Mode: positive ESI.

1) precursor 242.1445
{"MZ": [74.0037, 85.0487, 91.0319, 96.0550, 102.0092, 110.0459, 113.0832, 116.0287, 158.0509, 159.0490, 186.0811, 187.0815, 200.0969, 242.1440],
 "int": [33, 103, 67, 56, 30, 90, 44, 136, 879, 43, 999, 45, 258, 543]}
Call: [M+H]+ of C10H19N5S; best candidate, uncertain: Terbutryn, CCNc1nc(NC(C)(C)C)nc(SC)n1. Class: Triazines. Confidence 0.69. RT = 255 s.
Ranked candidates for C10H19N5S [M+H]+: 0.69 Terbutryn, CCNc1nc(NC(C)(C)C)nc(SC)n1; 0.19 Prometryn, CSc1nc(NC(C)C)nc(NC(C)C)n1; 0.12 none of these
Peaks: 242.1440 C10H20N5S+ (precursor); 200.0969 C7H14N5S+ loss of C3H6; 186.0811 C6H12N5S+ loss of C4H8; 116.0287 C3H6N3S+; 113.0832 C4H9N4+; 96.0550 C4H6N3+; 91.0319 C2H7N2S+

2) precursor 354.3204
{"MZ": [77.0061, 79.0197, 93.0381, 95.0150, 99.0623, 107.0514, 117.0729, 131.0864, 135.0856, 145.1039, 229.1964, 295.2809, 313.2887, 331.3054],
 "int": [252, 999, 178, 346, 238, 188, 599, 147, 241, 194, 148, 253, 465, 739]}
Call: Fragments with one fitting formula: 131.0864 C10H11+. RT = 260 s

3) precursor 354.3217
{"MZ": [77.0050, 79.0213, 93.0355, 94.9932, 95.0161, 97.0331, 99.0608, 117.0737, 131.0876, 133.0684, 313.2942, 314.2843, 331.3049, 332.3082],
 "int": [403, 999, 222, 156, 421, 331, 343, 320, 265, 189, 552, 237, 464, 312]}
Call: Unassigned. RT = 261 s

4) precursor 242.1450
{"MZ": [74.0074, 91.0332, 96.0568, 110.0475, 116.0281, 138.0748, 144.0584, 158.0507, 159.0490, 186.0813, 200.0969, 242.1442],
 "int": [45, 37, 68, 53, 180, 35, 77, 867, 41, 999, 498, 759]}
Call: [M+H]+ of C10H19N5S; best candidate, uncertain: Terbutryn, CCNc1nc(NC(C)(C)C)nc(SC)n1. Class: Triazines. Confidence 0.69. RT = 268 s.
Ranked candidates for C10H19N5S [M+H]+: 0.69 Terbutryn, CCNc1nc(NC(C)(C)C)nc(SC)n1; 0.19 Prometryn, CSc1nc(NC(C)C)nc(NC(C)C)n1; 0.12 none of these
Peaks: 242.1442 C10H20N5S+ (precursor); 200.0969 C7H14N5S+ loss of C3H6; 186.0813 C6H12N5S+ loss of C4H8; 144.0584 C5H10N3S+ loss of C5H10N2; 116.0281 C3H6N3S+; 96.0568 C4H6N3+

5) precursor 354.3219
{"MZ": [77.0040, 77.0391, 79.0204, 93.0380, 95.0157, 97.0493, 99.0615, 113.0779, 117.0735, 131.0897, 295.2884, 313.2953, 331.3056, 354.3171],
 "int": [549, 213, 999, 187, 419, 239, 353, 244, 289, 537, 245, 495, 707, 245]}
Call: Fragments with one fitting formula: 77.0391 C6H5+. RT = 276 s

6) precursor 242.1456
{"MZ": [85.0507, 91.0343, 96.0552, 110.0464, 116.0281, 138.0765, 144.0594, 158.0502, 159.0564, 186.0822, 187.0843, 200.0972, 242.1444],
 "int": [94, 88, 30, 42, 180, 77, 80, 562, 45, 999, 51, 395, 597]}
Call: [M+H]+ of C10H19N5S; best candidate, uncertain: Terbutryn, CCNc1nc(NC(C)(C)C)nc(SC)n1. Class: Triazines. Confidence 0.69. RT = 282 s.
Ranked candidates for C10H19N5S [M+H]+: 0.69 Terbutryn, CCNc1nc(NC(C)(C)C)nc(SC)n1; 0.19 Prometryn, CSc1nc(NC(C)C)nc(NC(C)C)n1; 0.12 none of these
Peaks: 242.1444 C10H20N5S+ (precursor); 200.0972 C7H14N5S+ loss of C3H6; 186.0822 C6H12N5S+ loss of C4H8; 144.0594 C5H10N3S+ loss of C5H10N2; 116.0281 C3H6N3S+

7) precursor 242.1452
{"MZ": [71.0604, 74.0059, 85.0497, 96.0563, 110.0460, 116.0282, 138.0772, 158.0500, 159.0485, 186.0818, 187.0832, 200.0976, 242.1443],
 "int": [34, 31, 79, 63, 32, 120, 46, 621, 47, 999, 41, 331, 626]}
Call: [M+H]+ of C10H19N5S; best candidate, uncertain: Terbutryn, CCNc1nc(NC(C)(C)C)nc(SC)n1. Class: Triazines. Confidence 0.69. RT = 284 s.
Ranked candidates for C10H19N5S [M+H]+: 0.69 Terbutryn, CCNc1nc(NC(C)(C)C)nc(SC)n1; 0.19 Prometryn, CSc1nc(NC(C)C)nc(NC(C)C)n1; 0.12 none of these
Peaks: 242.1443 C10H20N5S+ (precursor); 200.0976 C7H14N5S+ loss of C3H6; 186.0818 C6H12N5S+ loss of C4H8; 138.0772 C5H8N5+; 116.0282 C3H6N3S+; 96.0563 C4H6N3+

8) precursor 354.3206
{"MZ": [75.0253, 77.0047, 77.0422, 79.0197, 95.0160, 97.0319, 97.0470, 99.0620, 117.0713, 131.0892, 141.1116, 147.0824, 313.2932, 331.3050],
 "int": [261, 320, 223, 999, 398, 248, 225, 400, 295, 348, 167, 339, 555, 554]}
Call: Not annotated. RT = 288 s

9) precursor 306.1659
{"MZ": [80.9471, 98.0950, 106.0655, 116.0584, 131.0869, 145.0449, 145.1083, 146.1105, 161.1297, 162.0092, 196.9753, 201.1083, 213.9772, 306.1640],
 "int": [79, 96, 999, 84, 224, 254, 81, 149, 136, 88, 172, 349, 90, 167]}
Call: Fragments with one fitting formula: 145.1083 C5H13N4O+, 131.0869 C10H11+, 106.0655 C7H8N+. RT = 292 s

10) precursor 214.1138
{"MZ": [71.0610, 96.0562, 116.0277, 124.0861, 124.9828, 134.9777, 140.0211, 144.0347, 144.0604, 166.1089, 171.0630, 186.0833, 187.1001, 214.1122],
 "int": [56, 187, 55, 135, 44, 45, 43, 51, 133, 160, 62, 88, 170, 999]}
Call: Mass differences fit CH4S to 166.1089. Fragments with one fitting formula: 71.0610 C3H7N2+. RT = 294 s

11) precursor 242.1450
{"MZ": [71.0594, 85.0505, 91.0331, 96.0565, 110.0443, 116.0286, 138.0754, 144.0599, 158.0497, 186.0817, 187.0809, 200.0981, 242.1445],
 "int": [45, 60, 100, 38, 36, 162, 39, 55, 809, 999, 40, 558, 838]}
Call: [M+H]+ of C10H19N5S; best candidate, uncertain: Terbutryn, CCNc1nc(NC(C)(C)C)nc(SC)n1. Class: Triazines. Confidence 0.69. RT = 297 s.
Ranked candidates for C10H19N5S [M+H]+: 0.69 Terbutryn, CCNc1nc(NC(C)(C)C)nc(SC)n1; 0.19 Prometryn, CSc1nc(NC(C)C)nc(NC(C)C)n1; 0.12 none of these
Peaks: 242.1445 C10H20N5S+ (precursor); 200.0981 C7H14N5S+ loss of C3H6; 186.0817 C6H12N5S+ loss of C4H8; 144.0599 C5H10N3S+ loss of C5H10N2; 116.0286 C3H6N3S+; 91.0331 C2H7N2S+

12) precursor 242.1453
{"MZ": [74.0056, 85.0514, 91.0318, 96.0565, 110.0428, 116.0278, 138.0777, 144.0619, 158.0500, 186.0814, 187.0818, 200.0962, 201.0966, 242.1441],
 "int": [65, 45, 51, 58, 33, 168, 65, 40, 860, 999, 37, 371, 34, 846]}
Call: [M+H]+ of C10H19N5S; best candidate, uncertain: Terbutryn, CCNc1nc(NC(C)(C)C)nc(SC)n1. Class: Triazines. Confidence 0.69. RT = 299 s.
Ranked candidates for C10H19N5S [M+H]+: 0.69 Terbutryn, CCNc1nc(NC(C)(C)C)nc(SC)n1; 0.19 Prometryn, CSc1nc(NC(C)C)nc(NC(C)C)n1; 0.12 none of these
Peaks: 242.1441 C10H20N5S+ (precursor); 200.0962 C7H14N5S+ loss of C3H6; 186.0814 C6H12N5S+ loss of C4H8; 138.0777 C5H8N5+; 116.0278 C3H6N3S+; 96.0565 C4H6N3+; 91.0318 C2H7N2S+; 74.0056 C2H4NS+

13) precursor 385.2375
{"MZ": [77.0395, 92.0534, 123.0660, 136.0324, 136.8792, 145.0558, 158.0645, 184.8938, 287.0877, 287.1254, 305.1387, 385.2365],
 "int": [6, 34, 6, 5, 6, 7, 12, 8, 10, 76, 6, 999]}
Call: C22H34NaO4+; most likely C22H34O4 as [M+Na]+. No structure assigned. Class: Benzene and substituted derivatives. Confidence 0.70. RT = 304 s.
Ranked candidates for C22H34O4 [M+Na]+: 0.46 Diheptyl phthalate, CCCCCCCOC(=O)c1ccccc1C(=O)OCCCCCCC; 0.08 bis(3-methylhexyl) benzene-1,2-dicarboxylate, CCCC(C)CCOC(=O)c1ccccc1C(=O)OCCC(C)CCC; 0.08 Diisoheptyl phthalate, CC(C)CCCCOC(=O)c1ccccc1C(=O)OCCCCC(C)C; 0.38 none of these
Peaks: 385.2365 C22H34NaO4+ (precursor); 287.1254 C15H20NaO4+ loss of C7H14; 123.0660 C4H11O4+; 77.0395 C6H5+

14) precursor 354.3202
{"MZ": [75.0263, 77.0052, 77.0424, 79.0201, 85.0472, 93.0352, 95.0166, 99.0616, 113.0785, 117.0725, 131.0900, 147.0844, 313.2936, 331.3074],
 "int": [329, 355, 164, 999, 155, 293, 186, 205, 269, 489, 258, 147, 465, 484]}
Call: Not annotated. RT = 305 s

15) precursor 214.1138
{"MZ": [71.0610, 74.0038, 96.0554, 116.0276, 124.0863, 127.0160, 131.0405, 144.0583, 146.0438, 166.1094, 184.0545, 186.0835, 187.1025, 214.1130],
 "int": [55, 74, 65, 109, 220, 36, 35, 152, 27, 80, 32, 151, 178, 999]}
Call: Tentative composition C8H16N5S+. The call may need more than this one scan. Confidence 0.54. RT = 309 s.
Ranked candidates for C8H15N5S [M+H]+: 0.41 Simetryn, CCNc1nc(NCC)nc(SC)n1; 0.59 none of these
Peaks: 214.1130 C8H16N5S+ (precursor); 187.1025 C7H15N4S+ loss of HCN; 166.1094 C7H12N5+ loss of CH4S; 124.0863 C6H10N3+ loss of C2H6N2S; 116.0276 C3H6N3S+ loss of C5H10N2; 96.0554 C4H6N3+; 71.0610 C3H7N2+

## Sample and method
Instrument: maXis
Sample: method: LC-MS/MS, qTOF maXis II HD; run type: standard; material: pesticide standard mix 8
Project: Pesticide standards on the qTOF Maxis II HD in positive and negative ionisation mode. Collected for the EU project 3D-Plant2Cells
Tags: Standards, Pesticides
